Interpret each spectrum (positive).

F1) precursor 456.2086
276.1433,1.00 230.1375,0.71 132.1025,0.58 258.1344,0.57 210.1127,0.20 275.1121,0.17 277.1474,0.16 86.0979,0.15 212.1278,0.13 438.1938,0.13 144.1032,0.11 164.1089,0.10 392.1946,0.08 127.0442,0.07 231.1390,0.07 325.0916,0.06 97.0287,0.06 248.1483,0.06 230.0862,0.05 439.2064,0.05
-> Neutral losses: C6H12O6 to 276.1433, C12H20O10 to 132.1025. By mass alone: 97.0287 C5H5O2+. Observed at 25 s.

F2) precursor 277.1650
147.0438,1.00(C9H7O2+ (C5H14N4 lost)) 119.0499,0.14(C8H7O+ (C6H14N4O lost)) 148.0500,0.11 204.0412,0.10 124.0865,0.07(C6H10N3+ (C8H11NO2 lost)) 92.0508,0.05 147.0070,0.05 108.0455,0.05 120.0555,0.04 218.1223,0.04 277.1636,0.04(C14H21N4O2+ (precursor))
-> [M+H]+ of C14H20N4O2; best candidate, uncertain: Coumaroyl agmatine, NC(N)=NCCCCNC(=O)C=Cc1ccc(O)cc1. Class: Cinnamic acids and derivatives. Observed at 172 s.
Possible structures for C14H20N4O2 [M+H]+ (probability): Coumaroyl agmatine, NC(N)=NCCCCNC(=O)C=Cc1ccc(O)cc1: 66%; something else: 34%

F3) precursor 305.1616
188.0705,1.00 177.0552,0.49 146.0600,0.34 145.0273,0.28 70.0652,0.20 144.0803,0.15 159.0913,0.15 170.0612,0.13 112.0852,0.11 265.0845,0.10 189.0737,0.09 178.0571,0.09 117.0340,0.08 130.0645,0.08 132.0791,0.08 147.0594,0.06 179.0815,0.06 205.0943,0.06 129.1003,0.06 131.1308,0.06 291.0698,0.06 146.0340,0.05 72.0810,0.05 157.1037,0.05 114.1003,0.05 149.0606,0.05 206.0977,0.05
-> By mass alone: 159.0913 C10H11N2+, 144.0803 C10H10N+, 130.0645 C9H8N+, 72.0810 C4H10N+, 70.0652 C4H8N+. Commonly read as 70.0652 (proline immonium), though other structures fit. Observed at 175 s.

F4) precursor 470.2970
226.1186,1.00(C10H16N3O3+) 227.1026,0.94(C10H15N2O4+) 199.1802,0.75(C11H23N2O+) 86.0969,0.47(C5H12N+) 101.0714,0.32(C4H9N2O+) 116.0713,0.29(C5H10NO2+) 227.1733,0.29 242.1506,0.24 355.2328,0.15(C17H31N4O4+ (C5H9NO2 lost)) 228.1016,0.14(C14H14NO2+) 200.1846,0.13 84.0445,0.11(C4H6NO+) 244.1272,0.09 228.1800,0.09 209.0973,0.07 110.0714,0.06(C5H8N3+) 181.0974,0.06(C9H13N2O2+) 129.1008,0.05 131.1178,0.05(C6H15N2O+) 244.2050,0.05(C17H26N+) 159.0800,0.05(C11H11O+)
-> Ion C22H40N5O6+, likely [M+H]+ of C22H39N5O6; structure open. Observed at 190 s.

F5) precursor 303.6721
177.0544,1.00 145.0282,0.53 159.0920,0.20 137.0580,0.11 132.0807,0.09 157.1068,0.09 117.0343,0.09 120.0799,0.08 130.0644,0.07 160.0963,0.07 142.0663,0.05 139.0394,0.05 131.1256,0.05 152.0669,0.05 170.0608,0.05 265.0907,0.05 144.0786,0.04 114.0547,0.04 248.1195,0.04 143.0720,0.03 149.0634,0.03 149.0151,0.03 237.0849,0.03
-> Unassigned. Observed at 194 s.

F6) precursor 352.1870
159.1126,1.00(C7H15N2O2+ (C10H11NO3 lost)) 120.0804,0.27(C8H10N+) 114.0921,0.15(C6H12NO+) 166.0880,0.14 110.0725,0.08 86.0952,0.07 187.1073,0.07(C8H15N2O3+ (C9H11NO2 lost)) 160.1132,0.05 231.1243,0.05 207.1097,0.05 116.0741,0.04 253.1173,0.04(C12H17N2O4+ (C5H9NO lost)) 72.0823,0.04
-> [M+H]+ of C17H25N3O5; a weak lead is Val-Ser-Phe, CC(C)C(N)C(=O)NC(CO)C(=O)NC(Cc1ccccc1)C(=O)O or something close to it. Observed at 195 s.
Possible structures for C17H25N3O5 [M+H]+ (probability): Val-Ser-Phe, CC(C)C(N)C(=O)NC(CO)C(=O)NC(Cc1ccccc1)C(=O)O: 64%; Ser-Val-Phe, CC(C)C(NC(=O)C(N)CO)C(=O)NC(Cc1ccccc1)C(=O)O: 4%; something else: 32%

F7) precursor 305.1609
177.0549,1.00(C10H9O3+ (C5H12N4 lost)) 145.0286,0.60(C9H5O2+ (C6H16N4O lost)) 70.0660,0.43(C4H8N+) 112.0868,0.40(C5H10N3+ (C10H11NO3 lost)) 117.0329,0.18(C8H5O+ (C7H16N4O2 lost)) 149.0603,0.12(C9H9O2+ (C6H12N4O lost)) 178.0568,0.10 146.0354,0.08(C7H4N3O+ (C8H17NO2 lost)) 113.0889,0.04 305.1591,0.03(C15H21N4O3+ (precursor)) 194.0832,0.03 143.1162,0.02 71.0700,0.02 150.0603,0.02 163.0485,0.02
-> Ion C15H21N4O3+, likely [M+H]+ of C15H20N4O3; structure open. Observed at 213 s.
Possible structures for C15H20N4O3 [M+H]+ (probability): COc1cc(C=CC(=O)NC2CCCN2C(=N)N)ccc1O (in silico): 17%; COc1ccc(C=CC(=O)NC2CCCN2C(=N)N)cc1O: 6%; something else: 77%

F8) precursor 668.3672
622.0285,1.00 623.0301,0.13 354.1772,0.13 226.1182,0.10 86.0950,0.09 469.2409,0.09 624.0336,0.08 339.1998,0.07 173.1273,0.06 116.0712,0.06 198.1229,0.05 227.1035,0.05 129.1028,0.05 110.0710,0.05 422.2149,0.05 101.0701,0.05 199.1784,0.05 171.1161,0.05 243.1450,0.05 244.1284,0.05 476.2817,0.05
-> By mass alone: 129.1028 C6H13N2O+, 110.0710 C5H8N3+, 101.0701 C4H9N2O+. Observed at 235 s.

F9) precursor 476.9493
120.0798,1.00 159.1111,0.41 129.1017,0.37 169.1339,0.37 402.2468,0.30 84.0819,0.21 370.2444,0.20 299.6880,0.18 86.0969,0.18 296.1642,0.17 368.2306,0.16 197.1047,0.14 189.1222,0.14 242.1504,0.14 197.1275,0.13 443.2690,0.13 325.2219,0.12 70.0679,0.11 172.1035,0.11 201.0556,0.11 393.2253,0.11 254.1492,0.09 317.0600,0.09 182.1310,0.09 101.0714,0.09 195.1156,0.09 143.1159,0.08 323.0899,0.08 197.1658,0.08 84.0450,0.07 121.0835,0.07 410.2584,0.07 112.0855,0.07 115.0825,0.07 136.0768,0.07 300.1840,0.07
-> By mass alone: 169.1339 C9H17N2O+, 120.0798 C8H10N+, 101.0714 C4H9N2O+, 86.0969 C5H12N+, 84.0450 C4H6NO+. Commonly read as 120.0798 (phenylalanine immonium), 86.0969 (leucine or isoleucine immonium), though other structures fit. Observed at 239 s.

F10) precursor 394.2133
144.0801,1.00(C10H10N+) 130.0650,0.47(C9H8N+) 146.0595,0.38(C9H8NO+) 335.1384,0.35(C20H19N2O3+ (C3H9N lost)) 120.0804,0.26(C8H10N+) 170.0596,0.20(C11H8NO+) 145.0840,0.13 307.1446,0.07(C19H19N2O2+ (C4H9NO lost)) 336.1447,0.07 293.1282,0.07(C18H17N2O2+ (C5H11NO lost)) 131.0678,0.05 147.0631,0.05 192.0670,0.05 160.0741,0.04 159.0947,0.03 128.0492,0.03 142.0645,0.03 143.0760,0.03 289.1377,0.03 129.1013,0.03 172.0741,0.03
-> Ion C23H28N3O3+, likely [M]+ of C23H28N3O3; structure open. Observed at 242 s.
Possible structures for C23H28N3O3 [M]+ (probability): C[N+](C)(C)C(Cc1c[nH]c2ccccc12)C(=O)NC(Cc1ccccc1)C(=O)O (in silico): 21%; something else: 79%

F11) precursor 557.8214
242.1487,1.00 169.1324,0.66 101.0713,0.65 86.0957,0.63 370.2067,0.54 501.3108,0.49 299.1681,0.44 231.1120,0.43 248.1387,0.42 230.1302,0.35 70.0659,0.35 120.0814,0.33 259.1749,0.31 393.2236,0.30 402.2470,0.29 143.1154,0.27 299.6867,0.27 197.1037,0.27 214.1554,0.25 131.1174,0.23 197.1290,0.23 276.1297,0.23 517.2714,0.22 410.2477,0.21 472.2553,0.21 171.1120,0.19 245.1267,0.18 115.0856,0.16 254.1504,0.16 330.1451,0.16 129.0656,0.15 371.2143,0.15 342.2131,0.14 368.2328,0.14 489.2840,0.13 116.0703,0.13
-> By mass alone: 129.0656 C5H9N2O2+, 116.0703 C5H10NO2+, 115.0856 C5H11N2O+, 101.0713 C4H9N2O+, 86.0957 C5H12N+. Commonly read as 86.0957 (leucine or isoleucine immonium), though other structures fit. Observed at 250 s.

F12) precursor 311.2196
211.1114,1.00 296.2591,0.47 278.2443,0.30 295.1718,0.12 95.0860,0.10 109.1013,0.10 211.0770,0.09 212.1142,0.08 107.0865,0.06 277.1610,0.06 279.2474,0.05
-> Composition C16H32NaO4+; not identified further. This ion alone may not settle the call. Some main peaks are unassigned, so the spectrum may be mixed. Observed at 320 s.

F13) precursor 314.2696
296.2588,1.00(C18H34NO2+ (H2O lost)) 278.2471,0.52(C18H32NO+ (2 H2O lost)) 314.2694,0.48(C18H36NO3+ (precursor)) 297.2626,0.20 168.1737,0.11(C11H22N+ (C7H14O3 lost)) 279.2335,0.09 250.2517,0.09(C17H32N+ (CH2O2 + H2O lost)) 107.0843,0.08(C8H11+) 121.1000,0.07(C9H13+ (C9H23NO3 lost)) 149.0569,0.07 95.0838,0.07 105.0318,0.07 251.2444,0.06 97.1021,0.06 125.0962,0.06(C8H13O+ (C10H23NO2 lost)) 109.1023,0.06 212.1615,0.05 149.0959,0.05(C10H13O+ (C8H23NO2 lost)) 93.0684,0.05 198.1443,0.05 135.1164,0.05(C10H15+ (C8H21NO3 lost)) 81.0697,0.04(C6H9+) 261.2220,0.04(C18H29O+ (2 H2O + NH3 lost)) 149.1318,0.04(C11H17+ (C7H19NO3 lost)) 79.0562,0.04 141.1256,0.04 110.1059,0.04 123.1148,0.04 184.1380,0.03 124.1074,0.03 169.1573,0.03
-> Composition C18H36NO3+; not identified further. A better scan would help confirm this. Observed at 323 s.
Possible structures for C18H35NO3 [M+H]+ (probability): Prosopinine, CCC(=O)CCCCCCCCCC1CCC(O)C(CO)N1: 7%; CC1NC(CCCCCCCCCCCC(=O)O)CCC1O: 5%; 12-[5-hydroxy-6-(hydroxymethyl)piperidin-2-yl]dodecan-2-one, CC(=O)CCCCCCCCCCC1CCC(O)C(CO)N1: 5%; 12-[5-hydroxy-6-(hydroxymethyl)piperidin-2-yl]dodecan-6-one, CCCCCC(=O)CCCCCCC1CCC(O)C(CO)N1: 3%; something else: 80%

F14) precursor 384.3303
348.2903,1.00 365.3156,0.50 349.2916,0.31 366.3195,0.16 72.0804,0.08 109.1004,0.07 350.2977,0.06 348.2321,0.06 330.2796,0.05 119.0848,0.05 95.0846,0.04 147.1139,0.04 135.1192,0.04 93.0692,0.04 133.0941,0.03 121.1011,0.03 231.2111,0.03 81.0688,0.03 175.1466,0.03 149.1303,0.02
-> Tentative composition C22H43N2O3+. What was isolated is the M+1 isotope of that ion. Observed at 324 s.

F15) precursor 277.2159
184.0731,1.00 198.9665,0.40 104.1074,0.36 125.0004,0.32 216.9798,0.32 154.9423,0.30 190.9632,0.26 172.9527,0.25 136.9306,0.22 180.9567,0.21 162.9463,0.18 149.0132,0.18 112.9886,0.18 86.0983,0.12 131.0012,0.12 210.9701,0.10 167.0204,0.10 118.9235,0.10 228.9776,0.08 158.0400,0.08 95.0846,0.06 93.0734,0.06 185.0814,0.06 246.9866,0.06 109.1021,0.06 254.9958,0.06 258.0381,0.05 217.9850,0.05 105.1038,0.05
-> By mass alone: 95.0846 C7H11+. Observed at 408 s.

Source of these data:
Source given for the study: food fermentation metagenome
Instrument: maXis
Preparation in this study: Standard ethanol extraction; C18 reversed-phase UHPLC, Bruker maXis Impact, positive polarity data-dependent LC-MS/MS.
Extract: ethanol
Method: maXis Impact, C18 RP-UHPLC, positive mode LC-MS/MS
Material: Bread_whole_wheat_NS_as_to_100
Food description: bread
Data set: GFOP - Food - Plate4 fermented
